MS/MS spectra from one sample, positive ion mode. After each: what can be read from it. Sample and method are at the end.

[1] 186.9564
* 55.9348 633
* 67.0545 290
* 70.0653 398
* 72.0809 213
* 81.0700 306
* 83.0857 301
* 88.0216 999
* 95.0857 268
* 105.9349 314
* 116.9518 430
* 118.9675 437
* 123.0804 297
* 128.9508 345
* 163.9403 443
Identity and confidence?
Likely inorganic or metal-containing ion. tR 82 s.

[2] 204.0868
* 60.0447 438 (C2H6NO+ loss of C6H8O4)
* 84.0445 999 (C4H6NO+ loss of C4H8O4)
* 86.0963 116 (C5H12N+ loss of C3H2O5)
* 91.0541 100 (C7H7+ loss of CH7NO5)
* 96.0443 235 (C5H6NO+ loss of C3H8O4)
* 98.0602 208 (C5H8NO+ loss of C3H6O4)
* 105.0699 148
* 126.0550 828 (C6H8NO2+ loss of C2H6O3)
* 138.0552 817 (C7H8NO2+ loss of CH6O3)
* 144.0658 444 (C6H10NO3+ loss of C2H4O2)
* 158.0600 127
* 158.1178 95
* 186.0759 121 (C8H12NO4+ loss of H2O)
* 204.0849 93 (C8H14NO5+ precursor)
What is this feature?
Tentatively N-acetylglucosamine, CC(=O)NC1C(O)OC(CO)C(O)C1O (C8H15NO6, [M+H-H2O]+). tR 86 s.
Possible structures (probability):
  N-acetylglucosamine, CC(=O)NC1C(O)OC(CO)C(O)C1O as [M+H-H2O]+: 0.56
  N-Acetyl-glucopyranosylamine, CC(=O)NC1OC(CO)C(O)C(O)C1O as [M+H-H2O]+: 0.10
  CC1=NC2C(O1)OC(CO)C(O)C2O as [M+H]+: 0.04
  not listed: 0.30

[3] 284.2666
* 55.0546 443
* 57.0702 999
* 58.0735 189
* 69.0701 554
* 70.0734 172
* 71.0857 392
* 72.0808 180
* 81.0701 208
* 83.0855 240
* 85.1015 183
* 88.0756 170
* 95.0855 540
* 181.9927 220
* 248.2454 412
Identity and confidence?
Mass differences fit 2 H2O to 248.2454. Low-mass fragments fit 83.0855 C6H11+, 81.0701 C6H9+, 72.0808 C4H10N+, 71.0857 C5H11+, 69.0701 C5H9+, 57.0702 C4H9+, 55.0546 C4H7+. tR 94 s.

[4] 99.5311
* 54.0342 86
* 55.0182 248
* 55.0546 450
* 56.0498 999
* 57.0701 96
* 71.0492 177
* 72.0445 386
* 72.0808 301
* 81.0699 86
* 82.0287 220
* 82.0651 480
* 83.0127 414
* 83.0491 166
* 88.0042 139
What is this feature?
Not annotated. tR 98 s.

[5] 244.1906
* 55.0544 84 (C4H7+ loss of C9H19NO3)
* 57.0702 126 (C4H9+ loss of C9H17NO3)
* 71.0855 86 (C5H11+ loss of C8H15NO3)
* 72.0808 281 (C4H10N+ loss of C9H16O3)
* 81.0698 98 (C6H9+ loss of C7H17NO3)
* 83.0855 133 (C6H11+ loss of C7H15NO3)
* 84.0444 77 (C4H6NO+ loss of C9H20O2)
* 86.0964 639 (C5H12N+ loss of C8H14O3)
* 95.0858 90 (C7H11+ loss of C6H15NO3)
* 107.0854 84 (C8H11+ loss of C5H15NO3)
* 112.0505 999
* 180.1750 101 (C12H22N+ loss of CH2O2 + H2O)
* 181.1588 83 (C12H21O+ loss of CH5NO2)
* 226.1804 955 (C13H24NO2+ loss of H2O)
Identity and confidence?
Likely formula C13H25NO3 ([M+H]+, ion C13H26NO3+). tR 106 s.

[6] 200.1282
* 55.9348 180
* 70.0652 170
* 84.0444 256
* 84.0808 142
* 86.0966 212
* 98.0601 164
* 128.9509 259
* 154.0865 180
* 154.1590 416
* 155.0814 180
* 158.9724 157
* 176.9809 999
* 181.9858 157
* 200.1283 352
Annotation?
Tentative composition C10H18NO3+. This ion alone may not settle the call. tR 107 s.

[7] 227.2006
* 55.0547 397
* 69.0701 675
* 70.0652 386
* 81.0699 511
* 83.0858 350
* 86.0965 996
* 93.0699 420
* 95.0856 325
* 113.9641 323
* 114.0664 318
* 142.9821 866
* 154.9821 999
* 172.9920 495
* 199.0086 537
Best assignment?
Low-mass fragments fit 95.0856 C7H11+, 83.0858 C6H11+, 81.0699 C6H9+, 69.0701 C5H9+, 55.0547 C4H7+. tR 109 s.

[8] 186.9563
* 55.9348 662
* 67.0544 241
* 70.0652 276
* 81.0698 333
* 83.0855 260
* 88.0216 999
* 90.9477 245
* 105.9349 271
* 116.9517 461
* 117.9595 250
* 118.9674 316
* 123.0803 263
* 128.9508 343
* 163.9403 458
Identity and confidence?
Likely inorganic or metal-containing ion. tR 116 s.

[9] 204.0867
* 60.0447 438 (C2H6NO+ loss of C6H8O4)
* 72.0807 107 (C4H10N+ loss of C4H4O5)
* 84.0445 999 (C4H6NO+ loss of C4H8O4)
* 86.0964 124 (C5H12N+ loss of C3H2O5)
* 96.0444 212 (C5H6NO+ loss of C3H8O4)
* 98.0601 210 (C5H8NO+ loss of C3H6O4)
* 98.9754 130
* 126.0551 910 (C6H8NO2+ loss of C2H6O3)
* 138.0550 697 (C7H8NO2+ loss of CH6O3)
* 144.0656 367 (C6H10NO3+ loss of C2H4O2)
* 163.0183 101
* 168.0655 119 (C8H10NO3+ loss of 2 H2O)
* 186.0764 98 (C8H12NO4+ loss of H2O)
* 204.0856 182 (C8H14NO5+ precursor)
What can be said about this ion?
Tentatively N-acetylglucosamine, CC(=O)NC1C(O)OC(CO)C(O)C1O (C8H15NO6, [M+H-H2O]+). tR 118 s.
Possible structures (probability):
  N-acetylglucosamine, CC(=O)NC1C(O)OC(CO)C(O)C1O as [M+H-H2O]+: 0.56
  N-Acetyl-glucopyranosylamine, CC(=O)NC1OC(CO)C(O)C(O)C1O as [M+H-H2O]+: 0.10
  CC1=NC2C(O1)OC(CO)C(O)C2O as [M+H]+: 0.04
  not listed: 0.30

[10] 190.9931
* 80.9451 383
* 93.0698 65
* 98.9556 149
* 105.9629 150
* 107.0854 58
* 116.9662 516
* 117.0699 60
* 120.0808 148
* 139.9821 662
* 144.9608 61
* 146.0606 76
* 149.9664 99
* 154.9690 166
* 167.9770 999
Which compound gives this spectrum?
Likely inorganic or metal-containing ion. tR 122 s.

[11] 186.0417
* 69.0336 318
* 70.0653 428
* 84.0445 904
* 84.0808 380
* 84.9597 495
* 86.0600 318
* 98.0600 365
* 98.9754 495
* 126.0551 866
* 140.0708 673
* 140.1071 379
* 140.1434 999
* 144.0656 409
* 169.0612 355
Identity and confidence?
Low-mass fragments fit 126.0551 C6H8NO2+, 98.0600 C5H8NO+, 84.0445 C4H6NO+, 70.0653 C4H8N+, 69.0336 C4H5O+. Commonly read as 84.0445 (glutamate or glutamine fragment), 70.0653 (proline immonium), though other structures fit. tR 125 s.

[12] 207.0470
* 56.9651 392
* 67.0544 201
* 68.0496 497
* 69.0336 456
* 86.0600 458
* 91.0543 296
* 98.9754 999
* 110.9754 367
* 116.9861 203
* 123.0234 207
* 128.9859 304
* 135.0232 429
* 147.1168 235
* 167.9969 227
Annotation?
Likely calcium adduct ion: CaC5H15N2O2S+. tR 127 s.

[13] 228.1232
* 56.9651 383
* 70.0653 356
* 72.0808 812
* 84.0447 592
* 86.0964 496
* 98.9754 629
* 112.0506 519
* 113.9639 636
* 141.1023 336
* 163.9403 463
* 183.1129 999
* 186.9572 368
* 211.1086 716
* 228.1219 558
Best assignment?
Tentative composition C11H18NO4+. tR 132 s.

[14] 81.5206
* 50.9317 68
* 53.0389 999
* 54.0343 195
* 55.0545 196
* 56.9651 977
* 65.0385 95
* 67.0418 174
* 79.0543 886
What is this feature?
Unknown. tR 138 s.

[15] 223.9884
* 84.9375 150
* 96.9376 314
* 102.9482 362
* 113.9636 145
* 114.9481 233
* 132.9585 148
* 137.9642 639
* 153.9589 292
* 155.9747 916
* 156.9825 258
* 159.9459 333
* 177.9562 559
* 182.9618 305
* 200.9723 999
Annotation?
Likely inorganic or metal-containing ion. A better scan would help confirm this. tR 142 s.

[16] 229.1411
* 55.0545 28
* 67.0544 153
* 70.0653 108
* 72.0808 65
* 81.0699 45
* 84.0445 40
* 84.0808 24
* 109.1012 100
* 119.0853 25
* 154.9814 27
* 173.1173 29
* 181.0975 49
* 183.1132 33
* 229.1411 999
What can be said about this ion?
Low-mass fragments fit 173.1173 C9H17O3+, 84.0808 C5H10N+, 72.0808 C4H10N+, 70.0653 C4H8N+. Commonly read as 84.0808 (lysine or pipecolate immonium), 70.0653 (proline immonium), though other structures fit. tR 145 s.

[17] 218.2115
* 56.9652 22
* 57.0702 43 (C4H9+ loss of C8H19NO2)
* 70.0653 102 (C4H8N+ loss of C8H20O2)
* 71.0856 31 (C5H11+ loss of C7H17NO2)
* 88.0757 154 (C4H10NO+ loss of C8H18O)
* 102.0915 45 (C5H12NO+ loss of C7H16O)
* 106.0863 84 (C4H12NO2+ loss of C8H16)
* 131.0016 33
* 149.0119 25
* 176.9331 12
* 177.0070 31
* 194.9430 27
* 200.2010 66 (C12H26NO+ loss of H2O)
* 218.2116 999 (C12H28NO2+ precursor)
What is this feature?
Tentatively 2-[2-hydroxyethyl(octyl)amino]ethanol, CCCCCCCCN(CCO)CCO (C12H27NO2, [M+H]+). tR 145 s.
Possible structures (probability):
  2-[2-hydroxyethyl(octyl)amino]ethanol, CCCCCCCCN(CCO)CCO as [M+H]+: 0.58
  Dodecanoic acid, CCCCCCCCCCCC(=O)O as [M+NH4]+: 0.07
  not listed: 0.35

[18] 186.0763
* 70.0652 293 (C4H8N+ loss of C4H4O4)
* 84.0444 924 (C4H6NO+ loss of C4H6O3)
* 84.0810 261 (C5H10N+ loss of C3H2O4)
* 96.0444 253 (C5H6NO+ loss of C3H6O3)
* 98.0600 314 (C5H8NO+ loss of C3H4O3)
* 112.0758 271 (C6H10NO+ loss of C2H2O3)
* 126.0550 754 (C6H8NO2+ loss of C2H4O2)
* 138.0550 349 (C7H8NO2+ loss of CH4O2)
* 140.0708 505 (C7H10NO2+ loss of CH2O2)
* 140.1072 299
* 140.1434 999
* 144.0658 385 (C6H10NO3+ loss of C2H2O)
* 169.0609 377
* 186.0759 289 (C8H12NO4+ precursor)
What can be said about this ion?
Ion formula C8H12NO4+; adduct and structure open. tR 147 s.
Possible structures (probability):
  CC(=O)NC1C2OCC(O2)C(O)C1O as [M+H-H2O]+: 0.08
  N-Acetyl-D-Mannosamine, CC(=O)NC(C=O)C(O)C(O)C(O)CO as [M+H-2H2O]+: 0.03
  not listed: 0.89

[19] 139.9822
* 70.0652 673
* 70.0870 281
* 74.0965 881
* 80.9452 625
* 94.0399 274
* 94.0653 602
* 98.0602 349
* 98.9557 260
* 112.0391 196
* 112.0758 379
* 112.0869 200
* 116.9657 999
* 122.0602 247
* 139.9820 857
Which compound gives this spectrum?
Likely inorganic or metal-containing ion. A better scan would help confirm this. tR 148 s.

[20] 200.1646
* 55.9347 618
* 67.0544 391 (C5H7+ loss of C6H15NO2)
* 69.0700 479 (C5H9+ loss of C6H13NO2)
* 70.0652 289 (C4H8N+ loss of C7H14O2)
* 81.0699 729 (C6H9+ loss of C5H13NO2)
* 84.0444 412 (C4H6NO+ loss of C7H16O)
* 85.0648 312 (C5H9O+ loss of C6H13NO)
* 86.0965 378 (C5H12N+ loss of C6H10O2)
* 95.0856 779 (C7H11+ loss of C4H11NO2)
* 128.9508 999
* 154.1591 749 (C10H20N+ loss of CH2O2)
* 155.0815 314
* 158.9614 379
* 200.1648 923 (C11H22NO2+ precursor)
What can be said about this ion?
Tentative composition C11H22NO2+. tR 151 s.
Possible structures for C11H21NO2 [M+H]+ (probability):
  2-aminoundec-10-enoic acid, C=CCCCCCCCC(N)C(=O)O: 0.14
  not listed: 0.86

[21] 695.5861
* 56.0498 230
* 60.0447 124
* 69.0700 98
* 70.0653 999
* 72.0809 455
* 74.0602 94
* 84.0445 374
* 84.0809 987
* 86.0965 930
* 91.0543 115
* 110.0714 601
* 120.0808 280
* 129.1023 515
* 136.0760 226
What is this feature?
Low-mass fragments fit 136.0760 C8H10NO+, 129.1023 C6H13N2O+, 120.0808 C8H10N+, 110.0714 C5H8N3+, 91.0543 C7H7+, 86.0965 C5H12N+, 84.0809 C5H10N+, 84.0445 C4H6NO+, 74.0602 C3H8NO+, 72.0809 C4H10N+, 70.0653 C4H8N+, 69.0700 C5H9+, 60.0447 C2H6NO+, 56.0498 C3H6N+. Commonly read as 136.0760 (tyrosine immonium), 120.0808 (phenylalanine immonium), 110.0714 (histidine immonium), though other structures fit. tR 152 s.

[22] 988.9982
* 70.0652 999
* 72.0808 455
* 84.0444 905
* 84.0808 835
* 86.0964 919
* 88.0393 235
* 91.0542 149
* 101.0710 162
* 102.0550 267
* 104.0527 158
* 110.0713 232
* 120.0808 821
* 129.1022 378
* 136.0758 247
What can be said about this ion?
Low-mass fragments fit 136.0758 C8H10NO+, 129.1022 C6H13N2O+, 120.0808 C8H10N+, 110.0713 C5H8N3+, 102.0550 C4H8NO2+, 101.0710 C4H9N2O+, 91.0542 C7H7+, 88.0393 C3H6NO2+, 86.0964 C5H12N+, 84.0808 C5H10N+, 84.0444 C4H6NO+, 72.0808 C4H10N+, 70.0652 C4H8N+. Commonly read as 136.0758 (tyrosine immonium), 120.0808 (phenylalanine immonium), 110.0713 (histidine immonium), though other structures fit. tR 158 s.

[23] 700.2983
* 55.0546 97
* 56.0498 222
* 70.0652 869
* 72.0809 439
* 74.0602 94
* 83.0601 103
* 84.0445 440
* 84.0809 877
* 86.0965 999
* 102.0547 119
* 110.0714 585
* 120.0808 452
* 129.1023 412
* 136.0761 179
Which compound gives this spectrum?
Tentative formulas, best first: C24H50N3O20+, score 0.76. Under C24H50N3O20+: fragment formulas: 136.0761 C8H10NO+, 129.1023 C6H13N2O+, 120.0808 C8H10N+, 110.0714 C5H8N3+, 102.0547 C4H8NO2+, 86.0965 C5H12N+, 84.0809 C5H10N+, 84.0445 C4H6NO+, 83.0601 C4H7N2+, 74.0602 C3H8NO+, 72.0809 C4H10N+, 70.0652 C4H8N+, 56.0498 C3H6N+, 55.0546 C4H7+. tR 158 s.

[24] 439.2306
* 57.0340 53 (C3H5O+)
* 57.0702 107 (C4H9+)
* 70.0653 27
* 71.0855 86 (C5H11+)
* 71.0893 21
* 75.0441 183 (C3H7O2+)
* 84.0810 20
* 85.1012 29 (C6H13+)
* 86.0965 27
* 112.9998 582
* 169.0264 22
* 211.0941 19
* 240.8858 16
* 439.2300 999 (C21H36NaO8+ precursor)
Identity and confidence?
Tentative composition C21H36NaO8+. This ion alone may not settle the call. tR 163 s.

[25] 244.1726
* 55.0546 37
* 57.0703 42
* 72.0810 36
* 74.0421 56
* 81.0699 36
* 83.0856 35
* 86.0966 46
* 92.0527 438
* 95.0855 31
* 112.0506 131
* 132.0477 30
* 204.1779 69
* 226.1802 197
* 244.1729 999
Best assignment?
Low-mass fragments fit 95.0855 C7H11+, 86.0966 C5H12N+, 83.0856 C6H11+, 81.0699 C6H9+, 72.0810 C4H10N+, 57.0703 C4H9+, 55.0546 C4H7+. tR 165 s.

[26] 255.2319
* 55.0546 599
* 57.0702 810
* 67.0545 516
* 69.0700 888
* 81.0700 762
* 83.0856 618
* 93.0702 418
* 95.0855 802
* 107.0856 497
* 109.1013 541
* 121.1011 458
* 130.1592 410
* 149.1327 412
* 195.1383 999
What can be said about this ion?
Low-mass fragments fit 109.1013 C8H13+, 95.0855 C7H11+, 83.0856 C6H11+, 81.0700 C6H9+, 69.0700 C5H9+, 67.0545 C5H7+, 57.0702 C4H9+, 55.0546 C4H7+. tR 166 s.

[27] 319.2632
* 60.0447 250
* 67.0544 347 (C5H7+)
* 79.0542 295 (C6H7+)
* 81.0699 383 (C6H9+)
* 91.0543 214 (C7H7+)
* 93.0699 495 (C7H9+)
* 95.0855 304 (C7H11+)
* 105.0700 284 (C8H9+)
* 107.0857 219 (C8H11+)
* 119.0857 244 (C9H11+)
* 121.1012 310 (C9H13+ loss of C12H22O2)
* 133.1010 222 (C10H13+ loss of C11H22O2)
* 287.2361 230 (C20H31O+ loss of CH4O)
* 319.2631 999 (C21H35O2+ precursor)
Identity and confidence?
A weak lead: FA 20:3;O methyl ester, C21H36O3, [M+H-H2O]+. tR 166 s.

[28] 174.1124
* 72.0810 134 (C4H10N+ loss of C4H6O3)
* 84.0444 87 (C4H6NO+ loss of C4H10O2)
* 86.0965 999 (C5H12N+ loss of C3H4O3)
* 87.0997 115
* 91.0542 59 (C7H7+ loss of CH9NO3)
* 118.0652 74
* 128.0709 121 (C6H10NO2+ loss of C2H6O)
* 128.1070 435 (C7H14NO+ loss of CH2O2)
* 132.0809 95
* 132.1021 179 (C6H14NO2+ loss of C2H2O)
* 146.0600 257
* 146.0967 66
* 156.0657 69
* 174.1131 80 (C8H16NO3+ precursor)
What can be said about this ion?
Likely formula C8H15NO3 ([M+H]+, ion C8H16NO3+). Class: Carboxylic acids and derivatives. A better scan would help confirm this. tR 168 s.
Possible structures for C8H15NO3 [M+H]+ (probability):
  N-acetyl-l-leucine, CC(=O)NC(CC(C)C)C(=O)O: 0.24
  N-Acetyl-allo-isoleucine, CCC(C)C(NC(C)=O)C(=O)O: 0.12
  N-acetyl-d-norleucine, CCCCC(NC(C)=O)C(=O)O: 0.05
  not listed: 0.59

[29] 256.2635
* 55.0545 75 (C4H7+)
* 57.0701 115 (C4H9+ loss of C12H25NO)
* 67.0543 105 (C5H7+ loss of C11H27NO)
* 69.0699 134 (C5H9+ loss of C11H25NO)
* 81.0699 123 (C6H9+ loss of C10H25NO)
* 83.0854 66 (C6H11+ loss of C10H23NO)
* 88.0756 112 (C4H10NO+ loss of C12H24)
* 95.0856 179 (C7H11+ loss of C9H23NO)
* 97.1011 72 (C7H13+ loss of C9H21NO)
* 102.0914 73 (C5H12NO+ loss of C11H22)
* 109.1013 51 (C8H13+ loss of C8H21NO)
* 121.0286 149
* 203.1798 54
* 256.2636 999 (C16H34NO+ precursor)
Which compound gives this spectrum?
Likely formula C16H33NO ([M+H]+, ion C16H34NO+). tR 169 s.

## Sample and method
Acquired on: Q Exactive
Method: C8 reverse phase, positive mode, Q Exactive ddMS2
Run type: blank
Study: Mice GIMap Small-Intestine Positive
